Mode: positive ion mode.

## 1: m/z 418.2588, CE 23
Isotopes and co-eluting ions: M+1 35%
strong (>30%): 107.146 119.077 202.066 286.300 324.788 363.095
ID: Best ion formula, uncertain: C24H36NO5+. Some main peaks are unassigned, so the spectrum may be mixed. RT = 453 s

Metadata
Species: Homo sapiens
Acquired on: Thermo Orbitrap Exploris 240
Preparation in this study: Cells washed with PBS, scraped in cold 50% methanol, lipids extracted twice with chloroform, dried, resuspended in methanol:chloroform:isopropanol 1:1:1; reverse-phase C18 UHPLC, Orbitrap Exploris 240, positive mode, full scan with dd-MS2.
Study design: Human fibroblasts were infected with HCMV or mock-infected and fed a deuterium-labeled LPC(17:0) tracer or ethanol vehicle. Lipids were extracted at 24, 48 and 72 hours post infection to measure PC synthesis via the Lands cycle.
Time: 48 hours post infection
Material: cultured fibroblast cells
Strain: HFF-hTERT fibroblasts
Treatment: HCMV infection (TB40/E-GFP)
Dataset: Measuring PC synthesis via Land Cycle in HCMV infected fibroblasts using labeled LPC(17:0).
